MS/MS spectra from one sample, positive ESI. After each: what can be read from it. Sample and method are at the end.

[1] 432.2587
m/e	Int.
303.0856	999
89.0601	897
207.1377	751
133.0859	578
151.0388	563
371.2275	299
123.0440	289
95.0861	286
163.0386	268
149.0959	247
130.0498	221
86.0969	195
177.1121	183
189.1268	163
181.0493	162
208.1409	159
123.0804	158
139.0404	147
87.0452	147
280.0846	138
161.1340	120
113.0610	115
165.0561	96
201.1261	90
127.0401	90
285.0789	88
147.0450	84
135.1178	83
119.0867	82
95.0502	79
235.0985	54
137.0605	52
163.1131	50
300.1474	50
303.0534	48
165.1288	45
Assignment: Ion formula probably C21H38NO8+. The call may need more than this one scan. RT 122 s.
Peaks:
  89.0601 C4H9O2+
  95.0861 C7H11+
  123.0440 C7H7O2+
  123.0804 C8H11O+
  133.0859 C6H13O3+
  137.0605 C8H9O2+
  149.0959 C10H13O+
  151.0388 C8H7O3+
  163.0386 C9H7O3+
  177.1121 C8H17O4+
  181.0493 C9H9O4+
  189.1268 C13H17O+
  207.1377 C13H19O2+

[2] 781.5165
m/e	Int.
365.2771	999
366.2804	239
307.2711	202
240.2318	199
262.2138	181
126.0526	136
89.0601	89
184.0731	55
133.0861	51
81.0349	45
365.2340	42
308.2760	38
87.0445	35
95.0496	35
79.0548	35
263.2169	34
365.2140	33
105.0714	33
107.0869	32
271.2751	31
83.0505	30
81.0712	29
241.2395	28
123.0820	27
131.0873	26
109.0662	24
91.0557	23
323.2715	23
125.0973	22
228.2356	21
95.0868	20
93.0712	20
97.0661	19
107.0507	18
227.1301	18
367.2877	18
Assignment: Fragments with one fitting formula: 133.0861 C6H13O3+, 89.0601 C4H9O2+. No formula scored well. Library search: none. RT 259 s.

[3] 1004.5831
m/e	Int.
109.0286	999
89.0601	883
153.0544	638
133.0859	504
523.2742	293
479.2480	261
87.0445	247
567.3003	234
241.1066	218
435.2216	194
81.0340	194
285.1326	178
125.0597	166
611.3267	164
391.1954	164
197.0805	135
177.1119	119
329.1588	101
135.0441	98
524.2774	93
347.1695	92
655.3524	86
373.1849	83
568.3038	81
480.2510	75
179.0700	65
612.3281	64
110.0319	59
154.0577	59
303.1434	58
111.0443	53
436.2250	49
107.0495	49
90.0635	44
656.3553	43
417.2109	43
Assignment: Fragments with one fitting formula: 153.0544 C8H9O3+, 133.0859 C6H13O3+, 125.0597 C7H9O2+, 111.0443 C6H7O2+, 109.0286 C6H5O2+, 89.0601 C4H9O2+, 87.0445 C4H7O2+, 81.0340 C5H5O+. No formula scored well. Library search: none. RT 163 s.

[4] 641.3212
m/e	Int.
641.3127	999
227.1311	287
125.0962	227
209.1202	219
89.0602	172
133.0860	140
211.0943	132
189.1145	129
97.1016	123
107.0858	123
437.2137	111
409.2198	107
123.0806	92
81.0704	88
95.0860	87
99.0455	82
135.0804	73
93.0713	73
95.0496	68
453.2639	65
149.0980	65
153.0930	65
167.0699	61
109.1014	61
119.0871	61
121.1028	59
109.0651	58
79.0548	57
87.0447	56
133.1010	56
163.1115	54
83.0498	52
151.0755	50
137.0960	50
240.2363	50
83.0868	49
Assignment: Fragments with one fitting formula: 163.1115 C11H15O+, 151.0755 C9H11O2+, 137.0960 C9H13O+, 135.0804 C9H11O+, 133.1010 C10H13+, 133.0860 C6H13O3+, 123.0806 C8H11O+, 109.1014 C8H13+, 109.0651 C7H9O+, 107.0858 C8H11+, 97.1016 C7H13+, 95.0860 C7H11+, 95.0496 C6H7O+, 89.0602 C4H9O2+, 81.0704 C6H9+. No formula scored well. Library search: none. RT 266 s.

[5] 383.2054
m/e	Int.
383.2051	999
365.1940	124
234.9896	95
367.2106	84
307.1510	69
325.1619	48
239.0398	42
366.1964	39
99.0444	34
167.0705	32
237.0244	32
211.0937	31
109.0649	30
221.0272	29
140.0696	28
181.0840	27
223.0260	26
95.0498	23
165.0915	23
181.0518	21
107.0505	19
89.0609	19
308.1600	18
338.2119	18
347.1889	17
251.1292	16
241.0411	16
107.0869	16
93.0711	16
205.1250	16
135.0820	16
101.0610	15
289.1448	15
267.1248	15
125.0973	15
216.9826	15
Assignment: Neutral losses: H2O to 365.1940. Fragments with one fitting formula: 167.0705 C9H11O3+, 165.0915 C10H13O2+, 109.0649 C7H9O+, 99.0444 C5H7O2+. No formula scored well. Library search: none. RT 132 s.

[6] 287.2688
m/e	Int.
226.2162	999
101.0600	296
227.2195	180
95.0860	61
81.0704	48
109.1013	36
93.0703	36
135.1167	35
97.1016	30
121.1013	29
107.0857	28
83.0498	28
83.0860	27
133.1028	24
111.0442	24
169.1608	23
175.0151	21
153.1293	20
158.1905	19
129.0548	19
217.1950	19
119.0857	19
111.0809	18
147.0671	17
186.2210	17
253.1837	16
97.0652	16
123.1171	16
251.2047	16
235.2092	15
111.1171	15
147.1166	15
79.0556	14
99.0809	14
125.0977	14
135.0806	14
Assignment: C16H35N2O2+; most likely C16H34N2O2 as [M+H]+. No structure assigned. A better scan would help confirm this. RT 246 s.
Candidates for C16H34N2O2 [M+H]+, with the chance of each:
  0.19 N-[2-(2-hydroxyethylamino)ethyl]dodecanamide, CCCCCCCCCCCC(=O)NCCNCCO
  0.81 none of these
Peaks:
  81.0704 C6H9+
  95.0860 C7H11+ (loss of C9H24N2O2)
  101.0600 C5H9O2+ (loss of C11H26N2)
  226.2162 C14H28NO+ (loss of C2H7NO)

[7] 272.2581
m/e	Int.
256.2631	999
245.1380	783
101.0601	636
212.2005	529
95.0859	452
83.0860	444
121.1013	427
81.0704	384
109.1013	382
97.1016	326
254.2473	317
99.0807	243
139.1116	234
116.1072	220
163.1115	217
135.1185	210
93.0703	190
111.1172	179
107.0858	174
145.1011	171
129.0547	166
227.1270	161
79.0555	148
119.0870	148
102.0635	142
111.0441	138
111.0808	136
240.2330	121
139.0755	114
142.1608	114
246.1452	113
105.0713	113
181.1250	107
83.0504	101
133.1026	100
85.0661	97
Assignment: Neutral losses: H2O to 254.2473, CH4O to 240.2330. Fragments with one fitting formula: 116.1072 C6H14NO+, 111.1172 C8H15+, 101.0601 C5H9O2+, 99.0807 C6H11O+, 97.1016 C7H13+, 83.0860 C6H11+. No formula scored well. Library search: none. RT 244 s.

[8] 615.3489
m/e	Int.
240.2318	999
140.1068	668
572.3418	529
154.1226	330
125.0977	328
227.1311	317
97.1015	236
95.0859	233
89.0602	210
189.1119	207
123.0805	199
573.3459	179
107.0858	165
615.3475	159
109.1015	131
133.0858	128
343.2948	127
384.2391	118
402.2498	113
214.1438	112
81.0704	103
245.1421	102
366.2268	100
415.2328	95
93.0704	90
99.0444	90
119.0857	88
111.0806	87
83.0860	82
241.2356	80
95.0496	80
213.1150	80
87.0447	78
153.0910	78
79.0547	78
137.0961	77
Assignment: Ion formula probably C30H51N2O11+. Another ion of the same compound would help confirm this. RT 257 s.
Peaks:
  79.0547 C6H7+
  81.0704 C6H9+
  83.0860 C6H11+
  87.0447 C4H7O2+
  89.0602 C4H9O2+
  93.0704 C7H9+
  95.0496 C6H7O+
  95.0859 C7H11+
  97.1015 C7H13+
  99.0444 C5H7O2+
  107.0858 C8H11+
  109.1015 C8H13+
  111.0806 C7H11O+
  119.0857 C9H11+
  123.0805 C8H11O+
  133.0858 C6H13O3+
  137.0961 C9H13O+
  140.1068 C8H14NO+
  153.0910 C9H13O2+
  154.1226 C9H16NO+
  189.1119 C9H17O4+
  214.1438 C11H20NO3+
  227.1311 C15H17NO+•
  240.2318 C15H30NO+
  343.2948 C19H39N2O3+
  366.2268 C20H32NO5+
  384.2391 C20H34NO6+
  402.2498 C20H36NO7+
  415.2328 C21H35O8+
  572.3418 C29H50NO10+ (loss of HNCO)
  615.3475 precursor

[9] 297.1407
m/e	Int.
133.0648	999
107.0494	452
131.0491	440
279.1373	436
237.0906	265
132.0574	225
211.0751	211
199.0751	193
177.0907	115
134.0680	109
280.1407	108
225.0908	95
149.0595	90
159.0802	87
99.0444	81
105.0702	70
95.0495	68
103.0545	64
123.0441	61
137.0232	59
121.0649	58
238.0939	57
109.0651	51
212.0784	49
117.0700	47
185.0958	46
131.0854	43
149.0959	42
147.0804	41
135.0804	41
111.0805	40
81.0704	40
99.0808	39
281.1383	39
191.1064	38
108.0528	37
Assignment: Fragments with one fitting formula: 109.0651 C7H9O+, 105.0702 C8H9+, 103.0545 C8H7+, 99.0444 C5H7O2+, 95.0495 C6H7O+. No formula scored well. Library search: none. RT 135 s.

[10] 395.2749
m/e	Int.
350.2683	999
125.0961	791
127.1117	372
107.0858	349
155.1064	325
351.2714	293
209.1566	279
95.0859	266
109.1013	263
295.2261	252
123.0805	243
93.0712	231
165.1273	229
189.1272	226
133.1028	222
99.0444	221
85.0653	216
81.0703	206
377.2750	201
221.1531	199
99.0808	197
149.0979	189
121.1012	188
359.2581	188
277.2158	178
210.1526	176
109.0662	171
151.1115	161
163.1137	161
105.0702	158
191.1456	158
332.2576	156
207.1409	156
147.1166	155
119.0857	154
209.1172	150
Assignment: Fragments with one fitting formula: 165.1273 C11H17O+, 155.1064 C9H15O2+, 151.1115 C10H15O+, 147.1166 C11H15+, 127.1117 C8H15O+, 123.0805 C8H11O+, 121.1012 C9H13+, 119.0857 C9H11+, 109.1013 C8H13+, 107.0858 C8H11+, 105.0702 C8H9+, 99.0808 C6H11O+, 99.0444 C5H7O2+, 95.0859 C7H11+, 85.0653 C5H9O+, 81.0703 C6H9+. No formula scored well. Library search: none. RT 252 s.

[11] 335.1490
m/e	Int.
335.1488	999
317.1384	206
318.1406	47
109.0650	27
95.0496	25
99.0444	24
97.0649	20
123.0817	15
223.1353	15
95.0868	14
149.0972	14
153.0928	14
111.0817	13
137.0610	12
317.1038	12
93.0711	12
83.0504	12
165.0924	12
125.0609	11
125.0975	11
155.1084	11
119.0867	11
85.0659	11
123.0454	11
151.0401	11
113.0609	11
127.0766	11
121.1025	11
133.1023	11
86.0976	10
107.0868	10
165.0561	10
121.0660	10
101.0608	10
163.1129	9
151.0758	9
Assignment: Neutral losses: H2O to 317.1384. Fragments with one fitting formula: 109.0650 C7H9O+, 99.0444 C5H7O2+, 97.0649 C6H9O+, 95.0496 C6H7O+. No formula scored well. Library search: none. RT 124 s.

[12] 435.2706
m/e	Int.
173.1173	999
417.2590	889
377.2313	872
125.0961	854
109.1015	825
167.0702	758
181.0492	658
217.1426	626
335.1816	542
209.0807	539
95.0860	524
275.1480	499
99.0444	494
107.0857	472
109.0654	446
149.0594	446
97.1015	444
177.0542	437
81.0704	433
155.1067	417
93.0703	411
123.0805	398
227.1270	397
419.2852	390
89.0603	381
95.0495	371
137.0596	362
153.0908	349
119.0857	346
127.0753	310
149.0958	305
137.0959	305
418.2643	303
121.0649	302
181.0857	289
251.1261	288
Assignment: Fragments with one fitting formula: 173.1173 C9H17O3+, 155.1067 C9H15O2+, 149.0958 C10H13O+, 137.0959 C9H13O+, 127.0753 C7H11O2+, 123.0805 C8H11O+, 121.0649 C8H9O+, 119.0857 C9H11+, 109.1015 C8H13+, 107.0857 C8H11+, 99.0444 C5H7O2+, 97.1015 C7H13+, 95.0860 C7H11+, 95.0495 C6H7O+, 93.0703 C7H9+, 89.0603 C4H9O2+, 81.0704 C6H9+. No formula scored well. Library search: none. RT 216 s.

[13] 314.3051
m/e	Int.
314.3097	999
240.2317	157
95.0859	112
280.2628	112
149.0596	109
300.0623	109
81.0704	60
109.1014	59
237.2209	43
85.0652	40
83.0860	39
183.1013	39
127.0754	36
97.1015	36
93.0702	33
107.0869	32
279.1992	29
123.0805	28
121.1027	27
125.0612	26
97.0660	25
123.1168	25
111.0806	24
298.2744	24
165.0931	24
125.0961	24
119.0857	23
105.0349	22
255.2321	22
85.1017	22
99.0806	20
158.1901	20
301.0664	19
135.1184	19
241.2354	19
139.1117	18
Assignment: Neutral losses: C3H9N to 255.2321. Candidate ion formulas, none certain: C19H40NO2+ (70% of fragment height). The first would be C19H39NO2 as [M+H]+. Under C19H40NO2+: fragment formulas: 298.2744 C18H36NO2+, 280.2628 C18H34NO+, 255.2321 C16H31O2+, 240.2317 C15H30NO+, 237.2209 C16H29O+, 158.1901 C10H24N+, 139.1117 C9H15O+, 127.0754 C7H11O2+, 123.1168 C9H15+, 123.0805 C8H11O+, 119.0857 C9H11+, 111.0806 C7H11O+, 109.1014 C8H13+, 99.0806 C6H11O+, 97.1015 C7H13+, 95.0859 C7H11+, 93.0702 C7H9+, 85.1017 C6H13+, 85.0652 C5H9O+, 83.0860 C6H11+, 81.0704 C6H9+. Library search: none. RT 272 s.

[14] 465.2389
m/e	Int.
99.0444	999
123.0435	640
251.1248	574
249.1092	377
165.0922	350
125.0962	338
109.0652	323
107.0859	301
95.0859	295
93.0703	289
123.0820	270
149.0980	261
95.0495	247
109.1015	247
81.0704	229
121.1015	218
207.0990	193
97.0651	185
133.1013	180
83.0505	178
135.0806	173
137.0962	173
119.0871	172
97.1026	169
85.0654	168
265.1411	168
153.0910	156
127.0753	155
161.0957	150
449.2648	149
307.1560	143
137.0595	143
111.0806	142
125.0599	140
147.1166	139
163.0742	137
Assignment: Fragments with one fitting formula: 147.1166 C11H15+, 137.0962 C9H13O+, 135.0806 C9H11O+, 133.1013 C10H13+, 127.0753 C7H11O2+, 125.0599 C7H9O2+, 121.1015 C9H13+, 111.0806 C7H11O+, 109.1015 C8H13+, 109.0652 C7H9O+, 107.0859 C8H11+, 99.0444 C5H7O2+, 97.0651 C6H9O+, 95.0859 C7H11+, 95.0495 C6H7O+, 93.0703 C7H9+, 85.0654 C5H9O+, 81.0704 C6H9+. No formula scored well. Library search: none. RT 240 s.

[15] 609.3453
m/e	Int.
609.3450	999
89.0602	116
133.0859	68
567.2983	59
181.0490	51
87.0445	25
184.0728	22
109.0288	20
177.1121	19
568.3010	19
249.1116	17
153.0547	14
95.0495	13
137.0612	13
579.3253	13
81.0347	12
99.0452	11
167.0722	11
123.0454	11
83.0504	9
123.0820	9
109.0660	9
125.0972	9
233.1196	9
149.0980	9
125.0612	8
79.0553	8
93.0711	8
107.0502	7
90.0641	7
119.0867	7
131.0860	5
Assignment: Neutral losses: C3H6 to 567.2983. Fragments with one fitting formula: 153.0547 C8H9O3+, 133.0859 C6H13O3+, 109.0288 C6H5O2+, 95.0495 C6H7O+, 89.0602 C4H9O2+, 87.0445 C4H7O2+. No formula scored well. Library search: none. RT 185 s.

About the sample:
Source given for the study: environmental samples
MS platform: Q Exactive
Sample: material: surface swab; extract: 50% ethanol swab; setting: roommates apartment
Study: MS Human Habitat Group 4
Keywords: Room, floor, furniture, environment
Repository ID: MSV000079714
